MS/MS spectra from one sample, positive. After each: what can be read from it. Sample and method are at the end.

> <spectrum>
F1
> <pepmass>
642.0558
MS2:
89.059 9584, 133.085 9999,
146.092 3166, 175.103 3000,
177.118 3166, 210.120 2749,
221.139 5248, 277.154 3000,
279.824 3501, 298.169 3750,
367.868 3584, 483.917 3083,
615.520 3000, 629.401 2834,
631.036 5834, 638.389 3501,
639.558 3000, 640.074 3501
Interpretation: Small ions: 146.092 C5H12N3O2+, 89.059 C4H9O2+. RT = 232 s

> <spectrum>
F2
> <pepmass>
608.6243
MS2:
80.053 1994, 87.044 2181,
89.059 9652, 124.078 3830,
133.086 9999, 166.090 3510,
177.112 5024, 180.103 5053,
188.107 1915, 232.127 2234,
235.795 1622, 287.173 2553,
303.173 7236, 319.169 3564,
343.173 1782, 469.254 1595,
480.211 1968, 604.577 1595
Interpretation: Small ions: 89.059 C4H9O2+, 87.044 C4H7O2+. RT = 242 s

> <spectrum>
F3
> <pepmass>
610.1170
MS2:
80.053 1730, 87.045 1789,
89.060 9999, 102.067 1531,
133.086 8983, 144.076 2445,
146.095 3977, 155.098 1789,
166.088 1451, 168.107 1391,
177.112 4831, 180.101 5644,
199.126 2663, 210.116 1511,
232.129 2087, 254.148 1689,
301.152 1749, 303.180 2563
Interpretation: Small ions: 166.088 C9H12NO2+, 89.060 C4H9O2+, 87.045 C4H7O2+. RT = 243 s

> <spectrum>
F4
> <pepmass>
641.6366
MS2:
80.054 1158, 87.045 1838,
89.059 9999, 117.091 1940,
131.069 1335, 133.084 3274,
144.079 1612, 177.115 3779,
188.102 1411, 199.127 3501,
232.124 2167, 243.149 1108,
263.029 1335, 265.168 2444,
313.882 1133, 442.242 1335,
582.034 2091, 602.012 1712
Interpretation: Small ions: 89.059 C4H9O2+, 87.045 C4H7O2+. RT = 244 s

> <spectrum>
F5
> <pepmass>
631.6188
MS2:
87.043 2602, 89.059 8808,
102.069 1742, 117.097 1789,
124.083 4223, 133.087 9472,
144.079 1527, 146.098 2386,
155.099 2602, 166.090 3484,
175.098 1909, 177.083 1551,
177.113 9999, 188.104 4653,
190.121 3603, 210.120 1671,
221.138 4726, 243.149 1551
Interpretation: Small ions: 89.059 C4H9O2+, 87.043 C4H7O2+. RT = 244 s

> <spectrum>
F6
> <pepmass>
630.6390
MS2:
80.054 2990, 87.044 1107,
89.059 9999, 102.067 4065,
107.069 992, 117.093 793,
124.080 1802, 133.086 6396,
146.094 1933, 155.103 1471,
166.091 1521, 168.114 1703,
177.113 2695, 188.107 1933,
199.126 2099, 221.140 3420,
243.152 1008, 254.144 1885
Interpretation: Small ions: 107.069 C4H11O3+, 89.059 C4H9O2+, 87.044 C4H7O2+. RT = 244 s

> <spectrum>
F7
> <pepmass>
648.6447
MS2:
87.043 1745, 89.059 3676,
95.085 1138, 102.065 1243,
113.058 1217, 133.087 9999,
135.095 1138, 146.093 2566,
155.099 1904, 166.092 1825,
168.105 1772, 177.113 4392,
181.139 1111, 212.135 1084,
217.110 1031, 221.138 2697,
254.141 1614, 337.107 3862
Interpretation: Small ions: 102.065 C3H8N3O+, 89.059 C4H9O2+. RT = 246 s

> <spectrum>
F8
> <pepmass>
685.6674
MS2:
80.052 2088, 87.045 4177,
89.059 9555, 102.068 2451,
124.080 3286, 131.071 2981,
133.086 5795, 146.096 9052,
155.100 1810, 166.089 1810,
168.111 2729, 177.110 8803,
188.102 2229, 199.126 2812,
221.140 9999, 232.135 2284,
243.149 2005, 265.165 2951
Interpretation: Small ions: 89.059 C4H9O2+, 87.045 C4H7O2+. RT = 248 s

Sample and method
Species: Homo sapiens
Instrument: impact
Time: day 6
Material: feces
Method: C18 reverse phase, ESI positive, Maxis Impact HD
Extract: ethanol-water (9:1)
Clinical group: healthy
Dataset: Malawi Legume Study
